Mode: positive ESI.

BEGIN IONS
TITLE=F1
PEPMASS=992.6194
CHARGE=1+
130.0973 1 C5H12N3O+
174.1237 3 C7H16N3O2+
242.1859 2 C12H24N3O2+
244.1663 1 C11H22N3O3+
288.1920 2 C13H26N3O4+
356.2550 2 C18H34N3O4+
516.3291 6
743.2722 1
818.5301 8 C48H72N3O8+
819.5317 2
896.5616 3 C50H78N3O11+
914.5727 3 C50H80N3O12+
956.6024 4 C56H82N3O10+
974.6092 25 C56H84N3O11+
975.6113 5
992.6196 100 C56H86N3O12+ precursor
END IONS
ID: Ion formula probably C56H86N3O12+. RT 279 s.

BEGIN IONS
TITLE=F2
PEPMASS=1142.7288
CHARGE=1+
984.6880 7 C56H94N3O11+
1002.6989 5 C56H96N3O12+
1038.7224 10 C56H100N3O14+
1044.7096 7 C58H98N3O13+
1062.7198 10 C58H100N3O14+
1080.7340 12 C58H102N3O15+
1088.6998 10 C59H98N3O15+
1098.7394 100 C58H104N3O16+
1099.7419 25
1106.6996 10
1124.7087 16
1125.7230 5
1142.7272 91 C59H104N3O18+ precursor
END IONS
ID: [M+H]+ of C59H103N3O18; a weak lead is Niphimycin, CNC(=N)NCCCC=CCCCC(C)CC(C)C1OC(=O)C(C)C(O)C=CC(C)C(O)CC(O)C(C)C(O)CCC(C)C(O)CC2(O)OC(CC(OC(=O)CC(=O)O)CC(O)CC(O)C(C)C(O)C=CC=CC1C)CC(O)C2O or something close to it. Class: Macrolides and analogues. RT 307 s.
Possible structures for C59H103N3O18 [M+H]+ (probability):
  0.25 Niphimycin, CNC(=N)NCCCC=CCCCC(C)CC(C)C1OC(=O)C(C)C(O)C=CC(C)C(O)CC(O)C(C)C(O)CCC(C)C(O)CC2(O)OC(CC(OC(=O)CC(=O)O)CC(O)CC(O)C(C)C(O)C=CC=CC1C)CC(O)C2O
  0.21 Scopafungin, CC(CCCC=CCCCN(C)C(=N)N)CC(C)C1OC(=O)C(C)C(O)C=CC(C)C(O)C(C)C(O)C(C)C(O)CCCC(O)CC2(O)OC(CC(OC(=O)CC(=O)O)CC(O)CC(O)C(C)C(O)C=CC=CC1C)CC(O)C2O
  0.11 niphimycin C, CN=C(N)NCCCC=CCCCC(C)CC(C)C1OC(=O)C(C)C(O)C=CC(C)C(O)CC(O)C(C)C(O)CCC(C)C(O)CC2(O)OC(CC(O)CC(OC(=O)CC(=O)O)CC(O)C(C)C(O)C=CC=CC1C)CC(O)C2O
  0.43 something else

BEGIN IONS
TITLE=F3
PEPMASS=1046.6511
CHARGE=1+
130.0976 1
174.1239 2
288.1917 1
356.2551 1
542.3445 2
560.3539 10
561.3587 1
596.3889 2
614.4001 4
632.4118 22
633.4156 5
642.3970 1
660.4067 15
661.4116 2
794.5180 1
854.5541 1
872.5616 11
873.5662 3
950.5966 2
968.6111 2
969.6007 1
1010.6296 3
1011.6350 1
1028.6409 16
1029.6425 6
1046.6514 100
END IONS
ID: Losses from the precursor: H2O to 1028.6409, 2 H2O to 1010.6296. Formula: undetermined. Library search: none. RT 287 s.

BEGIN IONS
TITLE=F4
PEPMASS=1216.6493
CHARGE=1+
174.1238 11 C7H16N3O2+
242.1861 21 C12H24N3O2+
244.1654 16 C11H22N3O3+
288.1913 30 C13H26N3O4+
356.2543 10 C18H34N3O4+
516.3262 15
560.3531 14
596.3906 12
604.3922 7
622.4064 54
623.4124 8
624.5694 6
742.6373 6 C44H88NO5S+
794.4969 8
812.5052 10
886.3380 6
1023.6272 7
1082.6683 27
1092.4264 6
1100.6785 74 C60H98N3O13S+
1101.6740 22 C61H97O17+
1117.6678 10 C61H97O18+
1118.6885 100 C63H96N3O14+
1119.6923 31
1135.6752 7
1136.6936 30
1137.6927 8
1216.6644 14 C63H98N3O18S+ precursor
END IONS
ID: Ion formula probably C63H98N3O18S+. Another ion of the same compound would help confirm this. RT 289 s.

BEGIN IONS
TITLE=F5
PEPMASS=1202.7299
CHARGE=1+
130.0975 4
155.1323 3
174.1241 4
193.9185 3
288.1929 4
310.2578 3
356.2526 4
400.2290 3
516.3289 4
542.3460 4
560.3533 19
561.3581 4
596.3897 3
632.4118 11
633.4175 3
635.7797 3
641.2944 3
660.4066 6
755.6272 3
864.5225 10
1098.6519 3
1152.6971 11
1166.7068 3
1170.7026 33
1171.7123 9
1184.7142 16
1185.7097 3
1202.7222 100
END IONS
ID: Losses from the precursor: CH4O to 1170.7026. By mass alone: 130.0975 C5H12N3O+. Formula: undetermined. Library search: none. RT 294 s.

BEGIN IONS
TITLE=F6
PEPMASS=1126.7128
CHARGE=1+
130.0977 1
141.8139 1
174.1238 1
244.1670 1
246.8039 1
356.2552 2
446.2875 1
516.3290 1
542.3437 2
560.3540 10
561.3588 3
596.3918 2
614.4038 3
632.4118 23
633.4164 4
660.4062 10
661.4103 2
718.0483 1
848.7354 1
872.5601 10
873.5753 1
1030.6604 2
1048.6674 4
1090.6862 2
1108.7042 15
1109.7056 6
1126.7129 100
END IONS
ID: Losses from the precursor: H2O to 1108.7042, C6H6 to 1048.6674. By mass alone: 174.1238 C7H16N3O2+, 130.0977 C5H12N3O+. Formula: undetermined. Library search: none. RT 307 s.

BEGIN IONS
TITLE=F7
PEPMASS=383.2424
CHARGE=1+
101.0597 13 C5H9O2+
107.0491 5 C7H7O+
107.0855 15 C8H11+
109.0648 15 C7H9O+
109.1012 20 C8H13+
121.1011 13 C9H13+
123.0804 8 C8H11O+
123.1168 6 C9H15+
125.0597 11 C7H9O2+
125.0960 22 C8H13O+
127.1117 11 C8H15O+
135.1167 16 C10H15+
137.0598 6 C8H9O2+
137.1324 13 C10H17+
139.1117 5 C9H15O+
149.0960 7 C10H13O+
151.1481 5 C11H19+
153.1273 100 C10H17O+
154.1305 5
159.0805 8 C11H11O+
161.1325 6 C12H17+
165.1274 83 C11H17O+
166.1306 5
171.1379 33 C10H19O2+
177.0909 8 C11H13O2+
183.1379 12 C11H19O2+
195.1014 4 C11H15O3+
303.1953 7 C19H27O3+
END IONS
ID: [M+H]+ of C21H34O6; a weak lead is Pteridic Acid F, CCC1C(O)CC2(OC1C)OC(C(C)C=CC=CC(=O)O)C(C)C(O)C2C or something close to it. Class: Fatty Acyls. RT 273 s.
Possible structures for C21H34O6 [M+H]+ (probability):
  0.10 Pteridic Acid F, CCC1C(O)CC2(OC1C)OC(C(C)C=CC=CC(=O)O)C(C)C(O)C2C
  0.90 something else

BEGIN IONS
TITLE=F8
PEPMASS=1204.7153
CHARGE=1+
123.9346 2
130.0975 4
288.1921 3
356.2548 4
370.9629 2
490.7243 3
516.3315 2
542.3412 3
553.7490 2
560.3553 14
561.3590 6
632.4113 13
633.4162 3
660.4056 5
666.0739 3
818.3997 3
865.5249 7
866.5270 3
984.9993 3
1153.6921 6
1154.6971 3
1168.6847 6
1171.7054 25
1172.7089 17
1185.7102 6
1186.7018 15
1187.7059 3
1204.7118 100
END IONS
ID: Losses from the precursor: H2O to 1186.7018. By mass alone: 130.0975 C5H12N3O+. Formula: undetermined. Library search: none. RT 284 s.

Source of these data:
Organism or sample type: Streptomyces sp.
Mass spectrometer: Q Exactive
This injection: time: 14 days; method: C18 reversed phase, positive mode DDA, Q Exactive; medium: ISP-2 agar; material: culture extract; extract: methanol
Study: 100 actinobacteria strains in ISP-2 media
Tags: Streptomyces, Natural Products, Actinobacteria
